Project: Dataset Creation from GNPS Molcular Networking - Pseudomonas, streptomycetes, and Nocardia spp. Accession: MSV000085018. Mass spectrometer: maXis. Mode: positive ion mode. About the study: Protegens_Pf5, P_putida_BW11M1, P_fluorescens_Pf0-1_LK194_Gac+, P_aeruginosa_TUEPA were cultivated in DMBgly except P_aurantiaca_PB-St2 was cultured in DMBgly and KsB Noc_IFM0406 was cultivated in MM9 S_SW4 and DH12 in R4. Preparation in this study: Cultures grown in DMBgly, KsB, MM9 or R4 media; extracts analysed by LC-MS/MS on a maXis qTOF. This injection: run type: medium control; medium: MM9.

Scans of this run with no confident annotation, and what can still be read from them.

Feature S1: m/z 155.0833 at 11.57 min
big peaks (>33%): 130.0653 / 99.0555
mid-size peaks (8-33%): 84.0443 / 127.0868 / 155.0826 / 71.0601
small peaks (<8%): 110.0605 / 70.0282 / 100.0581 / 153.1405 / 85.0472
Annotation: Best ion formula, uncertain: C7H11N2O2+. Some main peaks are unassigned, so the spectrum may be mixed.

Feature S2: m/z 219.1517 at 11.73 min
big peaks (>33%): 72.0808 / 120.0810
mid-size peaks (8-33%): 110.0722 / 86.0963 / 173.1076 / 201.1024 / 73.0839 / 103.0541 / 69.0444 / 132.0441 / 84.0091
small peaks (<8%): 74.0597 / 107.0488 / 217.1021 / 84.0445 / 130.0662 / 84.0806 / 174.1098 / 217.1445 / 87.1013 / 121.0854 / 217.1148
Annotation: Best ion formula, uncertain: C13H19N2O+. The call may need more than this one scan. Estimated probability 0.73.
Annotated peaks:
  69.0444 C3H5N2+ loss of C10H14O
  72.0808 C4H10N+ loss of C9H9NO
  74.0597 C3H8NO+ loss of C10H11N
  84.0445 C4H6NO+ loss of C9H13N
  84.0806 C5H10N+ loss of C8H9NO
  86.0963 C5H12N+ loss of C8H7NO
  103.0541 C8H7+ loss of C5H12N2O
  107.0488 C7H7O+ loss of C6H12N2
  120.0810 C8H10N+ loss of C5H9NO
  130.0662 C9H8N+ loss of C4H11NO
  132.0441 C8H6NO+ loss of C5H13N
  173.1076 C11H13N2+ loss of C2H6O

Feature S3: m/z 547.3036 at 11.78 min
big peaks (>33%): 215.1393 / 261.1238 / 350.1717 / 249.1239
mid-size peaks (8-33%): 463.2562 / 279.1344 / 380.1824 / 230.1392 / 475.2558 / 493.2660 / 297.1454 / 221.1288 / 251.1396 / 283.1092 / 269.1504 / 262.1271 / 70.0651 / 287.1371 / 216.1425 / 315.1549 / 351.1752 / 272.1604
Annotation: Ranked ion formulas (unconfirmed): C27H44N2NaO8+ 0.13. Mass differences fit 3 H2O to 493.2660. By mass alone: 70.0651 C4H8N+.

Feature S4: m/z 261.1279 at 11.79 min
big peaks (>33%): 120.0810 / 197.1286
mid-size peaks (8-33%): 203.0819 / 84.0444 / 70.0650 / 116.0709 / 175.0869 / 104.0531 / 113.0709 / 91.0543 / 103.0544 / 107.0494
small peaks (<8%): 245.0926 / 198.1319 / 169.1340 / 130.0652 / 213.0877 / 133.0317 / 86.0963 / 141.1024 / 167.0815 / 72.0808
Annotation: Ion C14H17N2O3+, likely [M+H]+ of C14H16N2O3; structure open. Estimated probability 0.80.
Annotated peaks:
  70.0650 C4H8N+ loss of C10H9NO3
  84.0444 C4H6NO+ loss of C10H11NO2
  86.0963 C5H12N+ loss of C9H5NO3
  91.0543 C7H7+ loss of C7H10N2O3
  103.0544 C8H7+ loss of C6H10N2O3
  107.0494 C7H7O+ loss of C7H10N2O2
  113.0709 C5H9N2O+ loss of C9H8O2
  116.0709 C5H10NO2+ loss of C9H7NO
  120.0810 C8H10N+ loss of C6H7NO3
  130.0652 C9H8N+ loss of C5H9NO3
  175.0869 C10H11N2O+ loss of C4H6O2
  203.0819 C11H11N2O2+ loss of C3H6O
  245.0926 C13H13N2O3+ loss of CH4

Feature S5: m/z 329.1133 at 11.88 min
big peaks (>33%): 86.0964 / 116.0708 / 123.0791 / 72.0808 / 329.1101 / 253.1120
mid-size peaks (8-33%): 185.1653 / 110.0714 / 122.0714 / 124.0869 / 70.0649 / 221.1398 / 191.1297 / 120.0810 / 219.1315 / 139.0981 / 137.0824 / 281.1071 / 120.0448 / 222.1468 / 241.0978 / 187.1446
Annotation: Ranked ion formulas (unconfirmed): C13H21N4O2S2+ 0.09. Mass differences fit CH4S to 281.1071. By mass alone: 139.0981 C6H11N4+, 137.0824 C6H9N4+, 124.0869 C6H10N3+, 122.0714 C6H8N3+, 120.0810 C8H10N+, 116.0708 C5H10NO2+, 110.0714 C5H8N3+, 86.0964 C5H12N+, 72.0808 C4H10N+, 70.0649 C4H8N+. Possible markers: 110.0714 (histidine immonium), 86.0964 (leucine or isoleucine immonium), 70.0649 (proline immonium).

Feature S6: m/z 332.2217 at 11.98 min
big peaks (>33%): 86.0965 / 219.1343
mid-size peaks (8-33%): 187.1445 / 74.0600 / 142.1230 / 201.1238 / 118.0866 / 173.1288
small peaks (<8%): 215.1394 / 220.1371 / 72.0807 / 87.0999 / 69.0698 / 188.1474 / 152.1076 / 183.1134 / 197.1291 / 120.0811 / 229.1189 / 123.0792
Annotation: Tentatively Ile-Thr-Val, CCC(C)C(N)C(=O)NC(C(=O)NC(C(=O)O)C(C)C)C(C)O or a related isomer (C15H29N3O5, [M+H]+). Class: Polypeptides. Estimated probability 0.52.
Structure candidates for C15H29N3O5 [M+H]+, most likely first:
  Ile-Thr-Val, CCC(C)C(N)C(=O)NC(C(=O)NC(C(=O)O)C(C)C)C(C)O 0.41
  Leu-Thr-Val, CC(C)CC(N)C(=O)NC(C(=O)NC(C(=O)O)C(C)C)C(C)O 0.07
  other 0.52
Annotated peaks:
  72.0807 C4H10N+
  74.0600 C3H8NO+
  86.0965 C5H12N+
  118.0866 C5H12NO2+
  142.1230 C8H16NO+ loss of C7H14N2O4
  173.1288 C8H17N2O2+ loss of C7H13NO3
  187.1445 C9H19N2O2+ loss of C6H11NO3
  201.1238 C9H17N2O3+ loss of C6H13NO2
  215.1394 C10H19N2O3+ loss of C5H11NO2
  219.1343 C9H19N2O4+ loss of C6H11NO

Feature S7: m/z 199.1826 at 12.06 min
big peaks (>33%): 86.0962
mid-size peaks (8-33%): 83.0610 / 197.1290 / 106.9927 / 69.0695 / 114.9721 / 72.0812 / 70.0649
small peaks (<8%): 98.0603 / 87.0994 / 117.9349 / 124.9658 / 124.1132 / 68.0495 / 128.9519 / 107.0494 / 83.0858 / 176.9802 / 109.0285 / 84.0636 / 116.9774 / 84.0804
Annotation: Best ion formula, uncertain: C11H23N2O+. The call may need more than this one scan. Estimated probability 0.81.
Annotated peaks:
  69.0695 C5H9+ loss of C6H14N2O
  70.0649 C4H8N+ loss of C7H15NO
  72.0812 C4H10N+ loss of C7H13NO
  83.0610 C4H7N2+ loss of C7H16O
  86.0962 C5H12N+ loss of C6H11NO
  98.0603 C5H8NO+ loss of C6H15N

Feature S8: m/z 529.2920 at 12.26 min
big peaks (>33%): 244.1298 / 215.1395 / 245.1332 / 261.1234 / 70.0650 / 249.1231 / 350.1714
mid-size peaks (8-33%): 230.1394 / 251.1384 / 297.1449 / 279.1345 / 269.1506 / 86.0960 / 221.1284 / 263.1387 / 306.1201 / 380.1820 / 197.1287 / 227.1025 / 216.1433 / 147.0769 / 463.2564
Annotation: Ranked ion formulas (unconfirmed): C24H41N4O9+ 0.18. By mass alone: 147.0769 C5H11N2O3+, 86.0960 C5H12N+, 70.0650 C4H8N+. Possible markers: 86.0960 (leucine or isoleucine immonium), 70.0650 (proline immonium).

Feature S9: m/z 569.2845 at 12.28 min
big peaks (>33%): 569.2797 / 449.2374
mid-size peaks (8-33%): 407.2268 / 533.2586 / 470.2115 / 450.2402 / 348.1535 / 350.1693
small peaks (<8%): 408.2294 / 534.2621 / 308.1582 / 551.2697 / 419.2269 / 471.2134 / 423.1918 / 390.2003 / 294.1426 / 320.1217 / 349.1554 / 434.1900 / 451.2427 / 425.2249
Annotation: Mass differences fit 2 H2O to 533.2586, C6H10O5 to 407.2268.

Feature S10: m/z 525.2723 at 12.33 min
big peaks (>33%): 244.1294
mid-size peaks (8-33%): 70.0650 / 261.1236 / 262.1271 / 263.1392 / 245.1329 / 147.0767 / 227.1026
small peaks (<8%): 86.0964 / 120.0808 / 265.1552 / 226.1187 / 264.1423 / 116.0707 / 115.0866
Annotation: Best ion formula, uncertain: C23H37N6O8+. Estimated probability 0.69.
Annotated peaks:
  70.0650 C4H8N+
  86.0964 C5H12N+
  120.0808 C8H10N+
  147.0767 C5H11N2O3+
  227.1026 C10H15N2O4+
  244.1294 C10H18N3O4+
  261.1236 C14H17N2O3+
  263.1392 C14H19N2O3+
  265.1552 C14H21N2O3+

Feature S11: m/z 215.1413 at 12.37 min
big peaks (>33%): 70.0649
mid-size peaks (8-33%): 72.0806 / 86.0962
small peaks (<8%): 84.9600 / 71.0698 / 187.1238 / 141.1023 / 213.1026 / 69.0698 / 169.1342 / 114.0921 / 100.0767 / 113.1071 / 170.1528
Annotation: Tentatively H-Pro-Val-OH, CC(C)C(NC(=O)C1CCCN1)C(=O)O or a related isomer (C10H18N2O3, [M+H]+). Class: Carboxylic acids and derivatives. Estimated probability 0.53.
Structure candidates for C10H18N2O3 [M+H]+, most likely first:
  H-Pro-Val-OH, CC(C)C(NC(=O)C1CCCN1)C(=O)O 0.38
  other 0.62
Annotated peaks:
  70.0649 C4H8N+ loss of C6H11NO3
  72.0806 C4H10N+ loss of C6H9NO3
  86.0962 C5H12N+ loss of C5H7NO3

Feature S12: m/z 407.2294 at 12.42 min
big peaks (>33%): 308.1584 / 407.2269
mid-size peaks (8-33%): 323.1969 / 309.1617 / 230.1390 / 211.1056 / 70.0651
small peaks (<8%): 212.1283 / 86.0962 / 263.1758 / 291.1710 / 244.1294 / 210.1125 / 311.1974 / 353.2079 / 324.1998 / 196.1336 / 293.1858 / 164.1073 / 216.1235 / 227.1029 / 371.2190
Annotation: Ion C18H32N4NaO5+, likely [M+Na]+ of C18H32N4O5; structure open. Class: Polypeptides. Estimated probability 0.84.
Annotated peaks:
  70.0651 C4H8N+
  86.0962 C5H12N+
  210.1125 C11H16NO3+ loss of C7H16N3NaO2
  211.1056 C8H16N2NaO3+ loss of C10H16N2O2
  212.1283 C11H18NO3+ loss of C7H14N3NaO2
  230.1390 C11H20NO4+ loss of C7H12N3NaO
  244.1294 C10H18N3O4+ loss of C8H14NNaO
  263.1758 C15H23N2O2+ loss of C3H9N2NaO3
  291.1710 C16H23N2O3+ loss of C2H9N2NaO2
  308.1584 C13H23N3NaO4+ loss of C5H9NO
  311.1974 C16H27N2O4+ loss of C2H5N2NaO
  323.1969 C17H27N2O4+ loss of CH5N2NaO
  353.2079 C18H29N2O5+ loss of H3N2Na
  407.2269 C18H32N4NaO5+ (precursor)

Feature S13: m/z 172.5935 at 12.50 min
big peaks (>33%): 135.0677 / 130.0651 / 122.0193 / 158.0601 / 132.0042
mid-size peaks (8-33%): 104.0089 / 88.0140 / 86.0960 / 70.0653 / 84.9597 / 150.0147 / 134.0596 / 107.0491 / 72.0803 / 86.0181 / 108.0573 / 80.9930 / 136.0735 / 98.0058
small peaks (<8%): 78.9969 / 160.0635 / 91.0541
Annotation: Not annotated.

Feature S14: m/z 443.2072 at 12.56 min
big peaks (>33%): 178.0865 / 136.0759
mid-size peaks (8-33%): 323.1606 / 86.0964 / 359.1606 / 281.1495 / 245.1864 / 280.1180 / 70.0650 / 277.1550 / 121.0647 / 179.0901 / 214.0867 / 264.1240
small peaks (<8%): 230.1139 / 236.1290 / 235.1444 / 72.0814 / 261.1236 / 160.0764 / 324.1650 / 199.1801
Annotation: Best ion formula, uncertain: C20H31N2O9+. Estimated probability 0.66.
Annotated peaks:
  70.0650 C4H8N+
  72.0814 C4H10N+
  86.0964 C5H12N+
  121.0647 C8H9O+
  136.0759 C8H10NO+
  160.0764 C10H10NO+
  178.0865 C10H12NO2+
  199.1801 C11H23N2O+
  214.0867 C13H12NO2+
  235.1444 C13H19N2O2+
  236.1290 C13H18NO3+
  245.1864 C12H25N2O3+ loss of C8H6O6
  261.1236 C14H17N2O3+ loss of C6H14O6
  264.1240 C14H18NO4+ loss of C6H13NO5
  277.1550 C15H21N2O3+ loss of C5H10O6
  280.1180 C14H18NO5+ loss of C6H13NO4
  281.1495 C14H21N2O4+ loss of C6H10O5
  323.1606 C16H23N2O5+ loss of C4H8O4
  359.1606 C19H23N2O5+ loss of CH8O4

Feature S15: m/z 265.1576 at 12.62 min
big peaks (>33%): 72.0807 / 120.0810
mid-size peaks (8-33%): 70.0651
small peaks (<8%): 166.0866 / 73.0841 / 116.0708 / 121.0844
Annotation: Likely Valylphenylalanine, CC(C)C(N)C(=O)NC(Cc1ccccc1)C(=O)O or a close isomer (C14H20N2O3, [M+H]+). Class: Carboxylic acids and derivatives. Estimated probability 0.75.
Structure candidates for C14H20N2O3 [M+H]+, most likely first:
  Valylphenylalanine, CC(C)C(N)C(=O)NC(Cc1ccccc1)C(=O)O 0.75
  other 0.25
Annotated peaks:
  70.0651 C4H8N+ loss of C10H13NO3
  72.0807 C4H10N+ loss of C10H11NO3
  116.0708 C5H10NO2+ loss of C9H11NO
  120.0810 C8H10N+ loss of C6H11NO3
  166.0866 C9H12NO2+ loss of C5H9NO

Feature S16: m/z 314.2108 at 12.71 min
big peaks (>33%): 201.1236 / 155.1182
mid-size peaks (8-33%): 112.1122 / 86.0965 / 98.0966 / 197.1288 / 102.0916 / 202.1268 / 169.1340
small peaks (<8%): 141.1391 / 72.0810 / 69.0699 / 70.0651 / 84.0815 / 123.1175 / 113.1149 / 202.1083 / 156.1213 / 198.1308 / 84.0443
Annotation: Ion C15H28N3O4+, likely [M+H]+ of C15H27N3O4; structure open. Class: Carboxylic acids and derivatives. Estimated probability 0.76.
Annotated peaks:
  69.0699 C5H9+
  72.0810 C4H10N+
  86.0965 C5H12N+
  98.0966 C6H12N+
  102.0916 C5H12NO+
  112.1122 C7H14N+
  141.1391 C8H17N2+ loss of C7H11NO4
  155.1182 C8H15N2O+ loss of C7H13NO3
  169.1340 C9H17N2O+ loss of C6H11NO3
  197.1288 C10H17N2O2+ loss of C5H11NO2
  201.1236 C9H17N2O3+ loss of C6H11NO

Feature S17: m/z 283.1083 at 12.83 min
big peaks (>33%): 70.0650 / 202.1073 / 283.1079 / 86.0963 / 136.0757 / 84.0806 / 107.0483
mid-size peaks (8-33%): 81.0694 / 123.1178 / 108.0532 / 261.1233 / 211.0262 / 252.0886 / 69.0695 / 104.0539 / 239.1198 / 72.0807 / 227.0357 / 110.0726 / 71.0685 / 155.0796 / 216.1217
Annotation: By mass alone: 136.0757 C8H10NO+, 86.0963 C5H12N+, 84.0806 C5H10N+, 81.0694 C6H9+, 72.0807 C4H10N+, 70.0650 C4H8N+, 69.0695 C5H9+. Possible markers: 136.0757 (tyrosine immonium), 86.0963 (leucine or isoleucine immonium), 84.0806 (lysine or pipecolate immonium).

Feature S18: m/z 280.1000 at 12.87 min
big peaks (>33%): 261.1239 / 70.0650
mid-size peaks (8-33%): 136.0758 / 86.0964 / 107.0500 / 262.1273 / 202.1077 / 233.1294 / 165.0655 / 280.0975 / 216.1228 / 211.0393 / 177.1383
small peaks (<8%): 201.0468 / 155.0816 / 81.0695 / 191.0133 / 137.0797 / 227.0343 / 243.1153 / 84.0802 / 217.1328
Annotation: By mass alone: 155.0816 C7H11N2O2+, 136.0758 C8H10NO+, 86.0964 C5H12N+, 81.0695 C6H9+, 70.0650 C4H8N+. Possible markers: 136.0758 (tyrosine immonium), 86.0964 (leucine or isoleucine immonium), 70.0650 (proline immonium).

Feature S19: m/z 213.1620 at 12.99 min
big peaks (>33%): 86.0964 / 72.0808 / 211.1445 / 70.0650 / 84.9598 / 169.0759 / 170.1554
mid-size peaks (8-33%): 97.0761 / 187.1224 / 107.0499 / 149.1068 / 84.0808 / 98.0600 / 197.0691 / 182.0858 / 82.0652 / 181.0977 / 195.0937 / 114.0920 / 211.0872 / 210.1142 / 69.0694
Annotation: Best ion formula, uncertain: C11H21N2O2+. Estimated probability 0.83.
Annotated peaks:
  69.0694 C5H9+ loss of C6H12N2O2
  70.0650 C4H8N+ loss of C7H13NO2
  72.0808 C4H10N+ loss of C7H11NO2
  82.0652 C5H8N+ loss of C6H13NO2
  84.0808 C5H10N+ loss of C6H11NO2
  86.0964 C5H12N+ loss of C6H9NO2
  97.0761 C5H9N2+ loss of C6H12O2
  98.0600 C5H8NO+ loss of C6H13NO
  107.0499 C7H7O+ loss of C4H14N2O
  114.0920 C6H12NO+ loss of C5H9NO
  149.1068 C9H13N2+ loss of C2H8O2

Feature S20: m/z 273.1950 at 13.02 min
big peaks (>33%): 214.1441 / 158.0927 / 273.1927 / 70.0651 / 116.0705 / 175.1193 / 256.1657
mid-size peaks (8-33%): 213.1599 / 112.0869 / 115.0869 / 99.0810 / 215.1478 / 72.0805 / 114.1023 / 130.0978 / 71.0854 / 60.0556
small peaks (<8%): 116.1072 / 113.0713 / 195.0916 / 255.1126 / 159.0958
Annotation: Tentatively Arg-C6:0, CCCCCC(=O)NC(CCCNC(=N)N)C(=O)O or a related isomer (C12H24N4O3, [M+H]+). This structure is predicted, not taken from a compound database. Class: Carboxylic acids and derivatives. Estimated probability 0.65.
Structure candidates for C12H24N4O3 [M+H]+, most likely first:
  Arg-C6:0, CCCCCC(=O)NC(CCCNC(=N)N)C(=O)O (in silico) 0.65
  other 0.35
Annotated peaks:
  70.0651 C4H8N+
  71.0854 C5H11+
  72.0805 C4H10N+
  99.0810 C6H11O+ loss of C6H14N4O2
  112.0869 C5H10N3+ loss of C7H15NO3
  113.0713 C5H9N2O+ loss of C7H16N2O2
  114.1023 C5H12N3+ loss of C7H13NO3
  115.0869 C5H11N2O+ loss of C7H14N2O2
  116.0705 C5H10NO2+ loss of C7H15N3O
  116.1072 C6H14NO+ loss of C6H11N3O2
  130.0978 C5H12N3O+ loss of C7H13NO2
  158.0927 C6H12N3O2+ loss of C6H13NO
  175.1193 C6H15N4O2+ loss of C6H10O
  213.1599 C11H21N2O2+ loss of CH4N2O
  214.1441 C11H20NO3+ loss of CH5N3
  256.1657 C12H22N3O3+ loss of NH3
  273.1927 C12H25N4O3+ (precursor)

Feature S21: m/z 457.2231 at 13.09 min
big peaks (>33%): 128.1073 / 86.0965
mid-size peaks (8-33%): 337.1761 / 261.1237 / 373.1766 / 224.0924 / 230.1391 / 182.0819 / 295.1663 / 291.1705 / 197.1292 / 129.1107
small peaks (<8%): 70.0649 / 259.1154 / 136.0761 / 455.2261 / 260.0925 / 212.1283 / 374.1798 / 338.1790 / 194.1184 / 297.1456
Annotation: Best ion formula, uncertain: C21H33N2O9+. Estimated probability 0.61.
Annotated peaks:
  70.0649 C4H8N+
  86.0965 C5H12N+
  128.1073 C7H14NO+
  136.0761 C8H10NO+
  182.0819 C9H12NO3+
  194.1184 C11H16NO2+
  197.1292 C10H17N2O2+
  212.1283 C11H18NO3+
  224.0924 C11H14NO4+
  230.1391 C11H20NO4+
  261.1237 C14H17N2O3+ loss of C7H16O6
  291.1705 C16H23N2O3+ loss of C5H10O6
  295.1663 C15H23N2O4+ loss of C6H10O5
  297.1456 C14H21N2O5+ loss of C7H12O4
  337.1761 C17H25N2O5+ loss of C4H8O4
  373.1766 C20H25N2O5+ loss of CH8O4

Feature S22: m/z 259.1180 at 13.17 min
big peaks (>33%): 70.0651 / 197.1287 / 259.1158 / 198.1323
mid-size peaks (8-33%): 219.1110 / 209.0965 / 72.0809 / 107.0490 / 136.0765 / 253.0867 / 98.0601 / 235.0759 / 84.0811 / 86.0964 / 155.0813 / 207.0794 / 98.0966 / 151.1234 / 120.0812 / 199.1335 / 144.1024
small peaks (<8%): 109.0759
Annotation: By mass alone: 151.1234 C9H15N2+, 120.0812 C8H10N+, 109.0759 C6H9N2+, 107.0490 C7H7O+, 98.0966 C6H12N+, 98.0601 C5H8NO+, 86.0964 C5H12N+, 84.0811 C5H10N+, 72.0809 C4H10N+, 70.0651 C4H8N+. Possible markers: 86.0964 (leucine or isoleucine immonium), 84.0811 (lysine or pipecolate immonium), 70.0651 (proline immonium).
